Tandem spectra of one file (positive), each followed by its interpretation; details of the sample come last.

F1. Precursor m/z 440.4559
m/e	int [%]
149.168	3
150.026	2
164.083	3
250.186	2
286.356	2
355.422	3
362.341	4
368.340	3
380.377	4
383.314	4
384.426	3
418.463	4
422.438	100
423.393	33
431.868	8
Ion formula probably C27H58N3O+. A better scan would help confirm this. Some main peaks are unassigned, so the spectrum may be mixed. It comes off at 54.9 min.

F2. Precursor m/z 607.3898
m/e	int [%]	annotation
93.069	2
95.085	22	C7H11+
96.088	5
97.101	11	C7H13+
98.104	2
107.085	2
109.101	12	C8H13+
110.104	4
111.116	7	C8H15+
121.101	9	C9H13+
122.104	2
123.116	7	C9H15+
124.120	2
135.117	10	C10H15+
136.120	3
137.132	4
149.133	4
151.148	2
247.240	3
248.245	2
265.252	6	C18H33O+
266.256	5
383.140	14	C22H24O4P+
439.203	75	C26H32O4P+
495.265	100	C30H40O4P+
551.328	20	C34H48O4P+ (C4H8 lost)
C38H56O4P+; most likely C38H55O4P as [M+H]+. No structure assigned. (p = 0.80). It comes off at 54.2 min.
Possible structures for C38H55O4P [M+H]+ (probability): CC(C)(C)c1ccc(OP(=O)(Oc2ccc(C(C)(C)C)cc2C(C)(C)C)Oc2ccc(C(C)(C)C)cc2C(C)(C)C)cc1 (in silico) (15%); (2-tert-butylphenyl) bis(2,4-ditert-butylphenyl) phosphate, CC(C)(C)c1ccc(OP(=O)(Oc2ccccc2C(C)(C)C)Oc2ccc(C(C)(C)C)cc2C(C)(C)C)c(C(C)(C)C)c1 (6%); other (79%)

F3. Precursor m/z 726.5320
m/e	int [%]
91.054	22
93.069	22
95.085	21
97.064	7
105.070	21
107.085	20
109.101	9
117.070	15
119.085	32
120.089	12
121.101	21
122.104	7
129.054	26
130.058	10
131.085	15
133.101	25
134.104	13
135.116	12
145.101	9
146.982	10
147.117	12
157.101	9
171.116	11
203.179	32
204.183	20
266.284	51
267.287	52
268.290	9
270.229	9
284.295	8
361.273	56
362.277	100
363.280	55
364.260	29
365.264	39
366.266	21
Ion formula probably C41H75NO7P+. The selected precursor is its M+2 isotope peak. (p = 0.78). It comes off at 55.3 min.

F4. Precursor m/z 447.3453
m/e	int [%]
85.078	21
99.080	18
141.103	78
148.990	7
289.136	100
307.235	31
Ion formula probably C28H47O4+. Some main peaks are unassigned, so the spectrum may be mixed. It comes off at 54.6 min.

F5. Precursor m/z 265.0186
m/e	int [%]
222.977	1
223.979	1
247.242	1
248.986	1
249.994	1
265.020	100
Likely inorganic or metal-containing ion. (p = 0.80). It comes off at 55.6 min.

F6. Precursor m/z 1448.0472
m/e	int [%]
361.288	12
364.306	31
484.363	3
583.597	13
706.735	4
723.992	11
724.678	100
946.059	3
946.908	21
Ion formula probably C82H149N2O14P2+. This ion alone may not settle the call. Some main peaks are unassigned, so the spectrum may be mixed. It comes off at 55.3 min.

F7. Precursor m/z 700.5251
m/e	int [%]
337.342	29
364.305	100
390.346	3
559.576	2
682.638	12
Ion formula probably C39H75NO7P+. It comes off at 55.6 min.

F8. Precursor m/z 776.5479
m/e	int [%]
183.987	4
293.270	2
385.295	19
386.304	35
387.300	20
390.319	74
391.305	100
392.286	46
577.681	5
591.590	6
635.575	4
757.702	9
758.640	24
Ion formula probably C45H77NO7P+. The selected precursor is its M+2 isotope peak. It comes off at 55.0 min.

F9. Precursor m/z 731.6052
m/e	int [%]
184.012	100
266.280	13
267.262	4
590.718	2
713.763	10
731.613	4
The ion is C41H84N2O6P+. A better scan would help confirm this. It comes off at 54.8 min.

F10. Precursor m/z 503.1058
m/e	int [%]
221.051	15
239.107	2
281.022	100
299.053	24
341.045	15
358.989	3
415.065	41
Likely siloxane background ion. A better scan would help confirm this. (p = 0.93). It comes off at 55.6 min.

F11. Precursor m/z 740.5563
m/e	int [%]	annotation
146.982	18	C2H5NaO4P+
184.073	3
535.508	30	C35H67O3+
557.490	14
681.482	100	C37H71NaO7P+ (C3H9N lost)
740.556	27	C40H80NNaO7P+ precursor
Tentatively the lipid PC O-32:1 (C40H80NO7P, [M+Na]+). (p = 0.55). It comes off at 55.0 min.

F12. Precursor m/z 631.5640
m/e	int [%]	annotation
91.054	4	C7H7+
93.069	7	C7H9+
95.085	53	C7H11+
97.065	7	C6H9O+
97.101	19	C7H13+
105.070	4
107.085	8	C8H11+
109.101	39	C8H13+
111.117	11	C8H15+
119.085	6	C9H11+
121.101	14	C9H13+
123.117	22	C9H15+
125.132	2
133.101	10	C10H13+
135.117	12	C10H15+
137.132	11	C10H17+
139.112	2
147.117	6	C11H15+
149.132	5	C11H17+
151.148	5	C11H19+
161.132	13	C12H17+
163.148	2
165.163	3
175.148	6	C13H19+
177.164	2
191.179	5	C14H23+
207.211	2
249.259	3
267.269	9	C18H35O+
273.257	10	C20H33+
285.278	2
291.267	4
341.305	99	C21H41O3+
395.315	13	C24H43O4+
631.565	100	C41H75O4+ precursor
C41H75O4+; most likely C41H76O5 as [M+H-H2O]+. No structure assigned. Class: Glycerolipids. (p = 0.91). It comes off at 54.4 min.

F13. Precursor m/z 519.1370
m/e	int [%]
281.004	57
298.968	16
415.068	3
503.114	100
Likely siloxane background ion. A better scan would help confirm this. (p = 0.93). It comes off at 55.7 min.

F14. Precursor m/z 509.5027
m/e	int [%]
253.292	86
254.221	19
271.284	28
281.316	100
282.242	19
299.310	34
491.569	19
The ion is C32H65N2O2+. A better scan would help confirm this. Some main peaks are unassigned, so the spectrum may be mixed. It comes off at 54.2 min.

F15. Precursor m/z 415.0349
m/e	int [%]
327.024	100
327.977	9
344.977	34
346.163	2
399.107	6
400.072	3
Likely inorganic or metal-containing ion. A better scan would help confirm this. (p = 0.78). It comes off at 55.6 min.

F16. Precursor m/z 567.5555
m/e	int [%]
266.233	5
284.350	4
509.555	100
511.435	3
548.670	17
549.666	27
Likely inorganic or metal-containing ion. (p = 0.65). It comes off at 54.2 min.

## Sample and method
Source: Homo sapiens
Instrument: LTQ Orbitrap Velos
Material: Calu-3 2B4 cells
Treatment: mock infection
Method: lipidomics, positive mode
Time: 7 hours
Title: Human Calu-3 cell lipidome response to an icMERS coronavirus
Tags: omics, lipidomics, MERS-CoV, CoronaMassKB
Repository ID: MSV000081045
